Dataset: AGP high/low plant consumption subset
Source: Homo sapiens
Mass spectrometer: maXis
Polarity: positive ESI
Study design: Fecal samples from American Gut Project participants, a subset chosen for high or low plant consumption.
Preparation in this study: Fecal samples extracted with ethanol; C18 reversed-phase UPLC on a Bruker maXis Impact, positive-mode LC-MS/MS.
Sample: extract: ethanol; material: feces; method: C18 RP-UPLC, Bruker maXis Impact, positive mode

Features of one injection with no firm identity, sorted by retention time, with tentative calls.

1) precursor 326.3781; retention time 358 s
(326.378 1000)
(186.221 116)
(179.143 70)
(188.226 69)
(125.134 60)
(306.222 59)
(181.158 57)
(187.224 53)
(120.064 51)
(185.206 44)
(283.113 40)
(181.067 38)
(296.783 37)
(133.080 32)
Tentatively Didecyl-dimethylammonium, CCCCCCCCCC[N+](C)(C)CCCCCCCCCC or a related isomer (C22H48N, [M]+).

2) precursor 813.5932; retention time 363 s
(311.293 1000) C20H39O2+
(312.298 217)
(133.085 131) C6H13O3+
(89.060 95) C4H9O2+
(221.137 42)
(443.376 41)
Tentatively CCCCCCCCCCCCCCCCCC(=O)OCCOCCOCCOCCOCCOCCOCCOCCOCCOCCOCCOCCO or a related isomer (C42H84O14, [M+H]+). Class: Fatty Acyls.
Ranked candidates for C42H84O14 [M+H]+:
  67% CCCCCCCCCCCCCCCCCC(=O)OCCOCCOCCOCCOCCOCCOCCOCCOCCOCCOCCOCCO
  33% other

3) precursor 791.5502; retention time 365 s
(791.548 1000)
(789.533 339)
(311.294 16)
Best ion formula, uncertain: C40H80NaO13+. This ion alone may not settle the call.

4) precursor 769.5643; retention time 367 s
(311.293 1000) C20H39O2+
(227.200 184) C14H27O2+
(171.138 155) C10H19O2+
(312.298 152)
(133.084 68)
(89.060 62) C4H9O2+
(177.112 43) C8H17O4+
Best ion formula, uncertain: C40H81O13+.

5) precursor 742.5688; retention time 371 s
(311.293 1000) C20H39O2+
(742.568 187) C38H80NO12+ precursor
(312.296 161)
(89.061 76)
(133.085 62) C6H13O3+
(725.540 62) C38H77O12+
(177.112 48) C8H17O4+
Tentatively CCCCCCCCCCCCCCCCCC(=O)OCCOCCOCCOCCOCCOCCOCCOCCOCCOCCO or a related isomer (C38H76O12, [M+NH4]+). Class: Fatty Acyls.
Ranked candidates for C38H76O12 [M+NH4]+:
  69% CCCCCCCCCCCCCCCCCC(=O)OCCOCCOCCOCCOCCOCCOCCOCCOCCOCCO
  31% other

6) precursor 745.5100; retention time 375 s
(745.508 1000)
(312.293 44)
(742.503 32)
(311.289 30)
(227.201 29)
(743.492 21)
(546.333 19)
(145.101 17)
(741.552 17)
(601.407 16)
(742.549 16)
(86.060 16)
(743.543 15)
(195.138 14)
Not annotated.

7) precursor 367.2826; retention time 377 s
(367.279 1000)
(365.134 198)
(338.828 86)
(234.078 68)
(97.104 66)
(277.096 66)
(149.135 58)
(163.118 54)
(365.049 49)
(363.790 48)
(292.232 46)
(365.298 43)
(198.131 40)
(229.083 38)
Best ion formula, uncertain: C20H40NaO4+. This ion alone may not settle the call.

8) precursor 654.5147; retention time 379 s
(311.294 1000) C20H39O2+
(312.296 280)
(654.515 105) C34H72NO10+ precursor
(637.487 99) C34H69O10+
[M+NH4]+ of C34H68O10; probably CCCCCCCCCCCCCCCCCC(=O)OCCOCCOCCOCCOCCOCCOCCOCCO or a near isomer. Class: Fatty Acyls.
Ranked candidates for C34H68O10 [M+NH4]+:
  72% CCCCCCCCCCCCCCCCCC(=O)OCCOCCOCCOCCOCCOCCOCCOCCO
  28% other

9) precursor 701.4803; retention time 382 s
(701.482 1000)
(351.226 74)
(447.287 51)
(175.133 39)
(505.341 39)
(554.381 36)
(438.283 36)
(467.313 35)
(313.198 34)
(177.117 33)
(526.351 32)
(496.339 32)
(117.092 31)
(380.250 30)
Best ion formula, uncertain: C36H70NaO11+. A better scan would help confirm this.

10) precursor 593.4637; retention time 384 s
(311.294 1000) C20H39O2+
(312.298 182)
(133.086 53)
Tentatively CCCCCCCCCCCCCCCCCC(=O)OCCOCCOCCOCCOCCOCCOCCO or a related isomer (C32H64O9, [M+H]+).
Ranked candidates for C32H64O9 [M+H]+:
  68% CCCCCCCCCCCCCCCCCC(=O)OCCOCCOCCOCCOCCOCCOCCO
  32% other

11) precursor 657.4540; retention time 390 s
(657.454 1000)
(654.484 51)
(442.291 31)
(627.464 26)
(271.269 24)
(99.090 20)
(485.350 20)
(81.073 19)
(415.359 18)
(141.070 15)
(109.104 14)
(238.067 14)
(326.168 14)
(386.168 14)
Best ion formula, uncertain: C34H66NaO10+. A better scan would help confirm this.

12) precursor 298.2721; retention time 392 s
(257.246 1000) C16H33O2+
(275.257 375)
(239.237 237) C16H31O+
(258.245 144)
(109.103 130)
(85.103 104)
(103.076 96) C5H11O2+
(137.129 96)
(121.099 71)
(93.074 60)
(159.141 60)
(97.063 58)
(89.057 57)
(169.190 57)
Best ion formula, uncertain: C18H36NO2+. This ion alone may not settle the call.

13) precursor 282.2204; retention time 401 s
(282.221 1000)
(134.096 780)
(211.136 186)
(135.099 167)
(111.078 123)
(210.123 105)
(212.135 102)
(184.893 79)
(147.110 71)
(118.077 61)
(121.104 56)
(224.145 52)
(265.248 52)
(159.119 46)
Candidate ion formulas, none certain: C20H28N+, score 0.17.

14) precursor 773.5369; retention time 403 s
(773.539 1000) C40H78NaO12+ precursor
(199.168 42) C12H23O2+
(227.201 20) C14H27O2+
(771.558 10)
(81.031 10) C3H6NaO+
(215.143 9) C15H19O+
(737.498 9)
(228.198 9)
(321.200 9)
(465.312 8)
(256.219 8) C19H28+•
(565.403 8)
(596.493 8)
(163.114 7)
Likely formula C40H78O12 ([M+Na]+, ion C40H78NaO12+). This ion alone may not settle the call.

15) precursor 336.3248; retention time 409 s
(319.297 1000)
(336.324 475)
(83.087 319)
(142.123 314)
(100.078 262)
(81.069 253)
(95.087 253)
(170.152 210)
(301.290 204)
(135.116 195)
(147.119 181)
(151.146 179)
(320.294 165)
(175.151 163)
A weak lead: FA 22:2 amide, C22H41NO, [M+H]+.
